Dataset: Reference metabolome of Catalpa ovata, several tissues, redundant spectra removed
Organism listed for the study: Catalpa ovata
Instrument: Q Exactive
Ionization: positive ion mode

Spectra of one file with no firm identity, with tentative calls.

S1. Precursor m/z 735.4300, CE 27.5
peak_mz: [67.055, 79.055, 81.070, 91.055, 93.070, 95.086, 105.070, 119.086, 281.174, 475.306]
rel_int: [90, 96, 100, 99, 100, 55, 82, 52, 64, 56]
Formula candidates: C40H63O12+ (score 0.63, explains 79%). If right, neutral C40H62O12, [M+H]+. Under C40H63O12+: peaks explained: 475.306 C28H43O6+, 281.174 C16H25O4+, 119.086 C9H11+, 105.070 C8H9+, 95.086 C7H11+, 93.070 C7H9+, 91.055 C7H7+, 81.070 C6H9+, 79.055 C6H7+, 67.055 C5H7+. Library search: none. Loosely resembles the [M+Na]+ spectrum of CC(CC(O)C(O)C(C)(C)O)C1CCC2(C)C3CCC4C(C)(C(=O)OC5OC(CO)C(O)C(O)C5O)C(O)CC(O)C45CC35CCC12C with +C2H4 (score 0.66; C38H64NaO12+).

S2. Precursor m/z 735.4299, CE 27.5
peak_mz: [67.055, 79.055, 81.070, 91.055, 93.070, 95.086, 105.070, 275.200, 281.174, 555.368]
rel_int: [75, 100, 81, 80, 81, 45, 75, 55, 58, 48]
Precursor loses C6H12O6 to 555.368. Low-mass fragments fit 105.070 C8H9+, 95.086 C7H11+, 93.070 C7H9+, 91.055 C7H7+, 81.070 C6H9+. No confident formula. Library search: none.

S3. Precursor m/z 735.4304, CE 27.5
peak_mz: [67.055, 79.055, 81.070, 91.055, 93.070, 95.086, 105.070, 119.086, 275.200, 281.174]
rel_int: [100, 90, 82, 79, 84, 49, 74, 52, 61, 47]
Low-mass fragments fit 119.086 C9H11+, 105.070 C8H9+, 95.086 C7H11+, 93.070 C7H9+, 91.055 C7H7+, 81.070 C6H9+, 79.055 C6H7+. No confident formula. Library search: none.

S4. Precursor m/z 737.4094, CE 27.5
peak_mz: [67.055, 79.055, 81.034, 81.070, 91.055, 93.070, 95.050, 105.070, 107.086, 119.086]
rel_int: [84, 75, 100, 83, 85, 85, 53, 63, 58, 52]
ion: ["C5H7+", "C6H7+", "C5H5O+", "C6H9+", "C7H7+", "C7H9+", "C6H7O+", "C8H9+", "C8H11+", "C9H11+"]
Best ion formula, uncertain: C39H61O13+.

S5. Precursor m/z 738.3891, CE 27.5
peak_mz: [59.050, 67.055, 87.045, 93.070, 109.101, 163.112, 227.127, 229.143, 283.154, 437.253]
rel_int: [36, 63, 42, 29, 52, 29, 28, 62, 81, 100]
Low-mass fragments fit 163.112 C11H15O+, 109.101 C8H13+, 93.070 C7H9+, 87.045 C4H7O2+. No confident formula. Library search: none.

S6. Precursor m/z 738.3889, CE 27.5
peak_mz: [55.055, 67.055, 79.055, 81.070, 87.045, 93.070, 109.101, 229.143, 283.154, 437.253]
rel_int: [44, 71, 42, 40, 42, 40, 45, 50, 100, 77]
Low-mass fragments fit 109.101 C8H13+, 93.070 C7H9+, 87.045 C4H7O2+, 81.070 C6H9+. No confident formula. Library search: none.

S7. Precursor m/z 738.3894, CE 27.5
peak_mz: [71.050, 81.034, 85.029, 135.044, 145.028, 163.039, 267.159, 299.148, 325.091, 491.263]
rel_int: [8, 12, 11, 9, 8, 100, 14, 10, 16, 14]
Low-mass fragments fit 85.029 C4H5O2+, 81.034 C5H5O+. No confident formula. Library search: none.

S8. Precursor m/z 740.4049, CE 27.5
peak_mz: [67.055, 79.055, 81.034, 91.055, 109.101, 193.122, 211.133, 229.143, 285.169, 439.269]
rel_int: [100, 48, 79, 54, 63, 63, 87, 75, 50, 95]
Low-mass fragments fit 109.101 C8H13+, 91.055 C7H7+, 81.034 C5H5O+. No confident formula. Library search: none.

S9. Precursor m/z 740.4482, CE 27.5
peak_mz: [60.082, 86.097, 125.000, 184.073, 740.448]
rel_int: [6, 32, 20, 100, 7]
Formula candidates: C39H67NO10P+ (score 0.70, explains 82%); C44H63NNaO7+ (score 0.14, explains 82%). If right, neutral C39H66NO10P, [M+H]+. Under C39H67NO10P+: peaks explained: 184.073 C5H15NO4P+, 125.000 C2H6O4P+, 86.097 C5H12N+, 60.082 C3H10N+. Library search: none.

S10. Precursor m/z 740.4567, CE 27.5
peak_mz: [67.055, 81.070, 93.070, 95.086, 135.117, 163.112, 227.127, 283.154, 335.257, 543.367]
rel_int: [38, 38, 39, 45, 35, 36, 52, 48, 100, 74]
ion: ["C5H7+", "C6H9+", "C7H9+", "C7H11+", "C10H15+", "C11H15O+", "C12H19O4+", "C15H23O5+", "C21H35O3+", "C33H51O6+"]
Best ion formula, uncertain: C39H66NO12+.

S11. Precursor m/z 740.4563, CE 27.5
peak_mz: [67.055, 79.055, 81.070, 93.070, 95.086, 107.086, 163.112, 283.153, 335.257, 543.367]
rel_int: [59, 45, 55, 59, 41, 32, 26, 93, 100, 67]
ion: ["C5H7+", "C6H7+", "C6H9+", "C7H9+", "C7H11+", "C8H11+", "C11H15O+", "C15H23O5+", "C21H35O3+", "C33H51O6+"]
Best ion formula, uncertain: C39H66NO12+.

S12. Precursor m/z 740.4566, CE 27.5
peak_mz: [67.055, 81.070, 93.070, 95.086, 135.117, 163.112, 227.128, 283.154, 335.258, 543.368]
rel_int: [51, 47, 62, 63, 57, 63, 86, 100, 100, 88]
ion: ["C5H7+", "C6H9+", "C7H9+", "C7H11+", "C10H15+", "C11H15O+", "C12H19O4+", "C15H23O5+", "C21H35O3+", "C33H51O6+"]
Best ion formula, uncertain: C39H66NO12+.

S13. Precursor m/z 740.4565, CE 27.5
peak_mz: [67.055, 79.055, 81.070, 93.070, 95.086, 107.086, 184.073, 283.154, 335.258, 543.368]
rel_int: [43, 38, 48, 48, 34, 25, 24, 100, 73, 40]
ion: ["C5H7+", "C6H7+", "C6H9+", "C7H9+", "C7H11+", "C8H11+", "C9H12O4+•", "C15H23O5+", "C21H35O3+", "C33H51O6+"]
Best ion formula, uncertain: C39H66NO12+.

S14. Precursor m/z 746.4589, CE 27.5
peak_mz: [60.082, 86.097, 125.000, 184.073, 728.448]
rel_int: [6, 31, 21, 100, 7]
ion: ["C3H10N+", "C5H12N+", "C2H6O4P+", "C5H15NO4P+", "C38H67NO10P+"]
Tentatively the lipid PC 30:4;O3 (C38H68NO11P, [M+H]+).

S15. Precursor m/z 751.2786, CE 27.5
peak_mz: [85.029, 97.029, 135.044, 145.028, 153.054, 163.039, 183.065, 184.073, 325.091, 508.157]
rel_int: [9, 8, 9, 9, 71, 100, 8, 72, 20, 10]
Low-mass fragments fit 153.054 C8H9O3+, 97.029 C5H5O2+. No confident formula. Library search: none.

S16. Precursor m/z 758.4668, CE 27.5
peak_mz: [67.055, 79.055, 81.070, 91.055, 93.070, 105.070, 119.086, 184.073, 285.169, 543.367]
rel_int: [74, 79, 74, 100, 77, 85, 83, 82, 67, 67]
Formula candidates: C39H68NO13+ (score 0.56, explains 90%). Under C39H68NO13+: main product ions: 285.169 C15H25O5+, 119.086 C9H11+, 105.070 C8H9+, 93.070 C7H9+, 91.055 C7H7+, 81.070 C6H9+, 79.055 C6H7+, 67.055 C5H7+. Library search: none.

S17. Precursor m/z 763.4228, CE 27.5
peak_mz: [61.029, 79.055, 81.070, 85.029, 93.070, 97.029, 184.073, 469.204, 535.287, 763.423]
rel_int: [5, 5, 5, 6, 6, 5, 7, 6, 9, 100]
Low-mass fragments fit 97.029 C5H5O2+, 93.070 C7H9+, 85.029 C4H5O2+. No confident formula. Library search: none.

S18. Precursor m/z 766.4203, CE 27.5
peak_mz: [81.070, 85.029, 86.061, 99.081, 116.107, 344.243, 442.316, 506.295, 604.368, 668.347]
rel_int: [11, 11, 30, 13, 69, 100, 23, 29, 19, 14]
Precursor loses C6H10O5 to 604.368, C12H20O10 to 442.316. Low-mass fragments fit 116.107 C6H14NO+, 99.081 C6H11O+, 86.061 C4H8NO+, 85.029 C4H5O2+, 81.070 C6H9+. No confident formula. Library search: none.

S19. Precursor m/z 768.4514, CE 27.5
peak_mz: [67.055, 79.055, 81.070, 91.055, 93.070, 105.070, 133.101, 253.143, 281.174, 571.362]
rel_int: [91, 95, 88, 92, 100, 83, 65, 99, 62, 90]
ion: ["C5H7+", "C6H7+", "C6H9+", "C7H7+", "C7H9+", "C8H9+", "C10H13+", "C14H21O4+", "C16H25O4+", "C34H51O7+"]
Ion C40H66NO13+, likely [M+NH4]+ of C40H62O13; structure open.

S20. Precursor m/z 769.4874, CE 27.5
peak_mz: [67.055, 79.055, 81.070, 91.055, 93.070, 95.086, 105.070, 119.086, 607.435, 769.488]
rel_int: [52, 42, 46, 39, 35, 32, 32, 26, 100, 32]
Precursor loses C6H10O5 to 607.435. Low-mass fragments fit 119.086 C9H11+, 105.070 C8H9+, 95.086 C7H11+, 93.070 C7H9+, 91.055 C7H7+, 81.070 C6H9+, 79.055 C6H7+. No confident formula. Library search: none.

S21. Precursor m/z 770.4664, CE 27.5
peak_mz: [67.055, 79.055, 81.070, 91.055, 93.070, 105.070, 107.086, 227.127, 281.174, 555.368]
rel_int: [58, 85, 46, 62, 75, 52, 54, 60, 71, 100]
Low-mass fragments fit 107.086 C8H11+, 105.070 C8H9+, 93.070 C7H9+, 91.055 C7H7+, 81.070 C6H9+, 79.055 C6H7+. No confident formula. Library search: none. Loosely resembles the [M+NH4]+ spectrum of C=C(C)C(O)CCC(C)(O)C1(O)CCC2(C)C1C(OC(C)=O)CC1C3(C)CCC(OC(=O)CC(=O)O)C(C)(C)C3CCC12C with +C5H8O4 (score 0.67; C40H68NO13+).

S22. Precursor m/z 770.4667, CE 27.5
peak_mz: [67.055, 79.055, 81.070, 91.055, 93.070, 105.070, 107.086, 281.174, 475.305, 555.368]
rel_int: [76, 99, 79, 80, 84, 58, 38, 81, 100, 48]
Low-mass fragments fit 107.086 C8H11+, 105.070 C8H9+, 93.070 C7H9+, 91.055 C7H7+, 81.070 C6H9+. No confident formula. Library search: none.

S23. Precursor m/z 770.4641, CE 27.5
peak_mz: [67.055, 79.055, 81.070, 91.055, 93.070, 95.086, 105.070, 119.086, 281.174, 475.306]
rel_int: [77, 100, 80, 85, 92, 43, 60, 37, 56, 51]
Low-mass fragments fit 119.086 C9H11+, 105.070 C8H9+, 95.086 C7H11+, 93.070 C7H9+, 91.055 C7H7+, 81.070 C6H9+. No confident formula. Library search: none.

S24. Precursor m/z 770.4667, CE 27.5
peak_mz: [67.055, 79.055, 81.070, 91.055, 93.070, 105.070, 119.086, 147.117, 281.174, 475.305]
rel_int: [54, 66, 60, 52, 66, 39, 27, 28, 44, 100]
Low-mass fragments fit 147.117 C11H15+, 119.086 C9H11+, 105.070 C8H9+, 93.070 C7H9+, 91.055 C7H7+, 81.070 C6H9+. No confident formula. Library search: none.

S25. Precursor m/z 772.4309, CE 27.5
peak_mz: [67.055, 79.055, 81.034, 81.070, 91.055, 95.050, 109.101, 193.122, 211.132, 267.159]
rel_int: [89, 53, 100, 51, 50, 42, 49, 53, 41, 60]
Low-mass fragments fit 109.101 C8H13+, 95.050 C6H7O+, 91.055 C7H7+, 81.070 C6H9+, 81.034 C5H5O+. No confident formula. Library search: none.

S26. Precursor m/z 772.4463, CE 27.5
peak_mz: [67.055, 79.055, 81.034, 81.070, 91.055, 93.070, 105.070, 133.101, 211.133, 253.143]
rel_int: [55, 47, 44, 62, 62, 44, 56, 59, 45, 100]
ion: ["C5H7+", "C6H7+", "C5H5O+", "C6H9+", "C7H7+", "C7H9+", "C8H9+", "C10H13+", "C12H19O3+", "C14H21O4+"]
Ion C39H66NO14+, likely [M+NH4]+ of C39H62O14; structure open.

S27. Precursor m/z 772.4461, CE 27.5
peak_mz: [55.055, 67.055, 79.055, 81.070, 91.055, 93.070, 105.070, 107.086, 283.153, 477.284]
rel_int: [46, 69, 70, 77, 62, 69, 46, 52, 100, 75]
ion: ["C4H7+", "C5H7+", "C6H7+", "C6H9+", "C7H7+", "C7H9+", "C8H9+", "C8H11+", "C15H23O5+", "C27H41O7+"]
Ion C39H66NO14+, likely [M+NH4]+ of C39H62O14; structure open.

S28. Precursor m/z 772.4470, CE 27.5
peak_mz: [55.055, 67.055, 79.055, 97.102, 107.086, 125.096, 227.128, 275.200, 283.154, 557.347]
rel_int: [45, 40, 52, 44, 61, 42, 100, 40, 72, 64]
ion: ["C4H7+", "C5H7+", "C6H7+", "C7H13+", "C8H11+", "C8H13O+", "C12H19O4+", "C18H27O2+", "C15H23O5+", null]
Ion C39H66NO14+, likely [M+NH4]+ of C39H62O14; structure open.

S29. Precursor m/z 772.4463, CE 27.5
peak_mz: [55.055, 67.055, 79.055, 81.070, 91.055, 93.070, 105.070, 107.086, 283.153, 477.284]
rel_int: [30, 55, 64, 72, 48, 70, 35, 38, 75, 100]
ion: ["C4H7+", "C5H7+", "C6H7+", "C6H9+", "C7H7+", "C7H9+", "C8H9+", "C8H11+", "C15H23O5+", "C27H41O7+"]
Ion C39H66NO14+, likely [M+NH4]+ of C39H62O14; structure open.

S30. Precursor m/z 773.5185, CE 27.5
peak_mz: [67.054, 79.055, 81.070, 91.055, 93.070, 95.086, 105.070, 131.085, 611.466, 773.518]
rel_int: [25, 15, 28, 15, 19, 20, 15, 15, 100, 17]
Precursor loses C6H10O5 to 611.466. Low-mass fragments fit 131.085 C10H11+, 105.070 C8H9+, 95.086 C7H11+, 93.070 C7H9+, 91.055 C7H7+, 81.070 C6H9+, 79.055 C6H7+, 67.054 C5H7+. No confident formula. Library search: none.

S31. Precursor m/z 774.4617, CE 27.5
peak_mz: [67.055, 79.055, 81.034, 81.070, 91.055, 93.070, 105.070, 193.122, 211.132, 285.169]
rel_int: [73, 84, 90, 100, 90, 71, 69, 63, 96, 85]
ion: ["C5H7+", "C6H7+", "C5H5O+", "C6H9+", "C7H7+", "C7H9+", "C8H9+", "C12H17O2+", "C12H19O3+", "C15H25O5+"]
Ion C39H68NO14+, likely [M+NH4]+ of C39H64O14; structure open.

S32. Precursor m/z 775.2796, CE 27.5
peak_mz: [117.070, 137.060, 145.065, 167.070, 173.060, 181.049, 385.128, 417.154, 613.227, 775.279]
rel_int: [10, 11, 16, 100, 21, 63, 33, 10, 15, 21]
ion: ["C9H9+", "C8H9O2+", "C10H9O+", "C9H11O3+", "C11H9O2+", "C9H9O4+", "C21H21O7+", "C22H25O8+", "C32H37O12+", "C38H47O17+ precursor"]
Ion C38H47O17+, likely [M+H]+ of C38H46O17; structure open.

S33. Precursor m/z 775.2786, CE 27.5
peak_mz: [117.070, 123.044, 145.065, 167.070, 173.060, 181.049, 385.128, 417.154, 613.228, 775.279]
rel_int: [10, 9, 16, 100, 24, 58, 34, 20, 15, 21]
ion: ["C9H9+", "C7H7O2+", "C10H9O+", "C9H11O3+", "C11H9O2+", "C9H9O4+", "C21H21O7+", "C22H25O8+", "C32H37O12+", "C38H47O17+ precursor"]
Ion C38H47O17+, likely [M+H]+ of C38H46O17; structure open.

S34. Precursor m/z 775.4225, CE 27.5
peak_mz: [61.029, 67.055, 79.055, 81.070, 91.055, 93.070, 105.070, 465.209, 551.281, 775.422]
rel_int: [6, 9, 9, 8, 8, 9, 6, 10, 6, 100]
Low-mass fragments fit 105.070 C8H9+, 93.070 C7H9+, 91.055 C7H7+, 81.070 C6H9+. No confident formula. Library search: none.
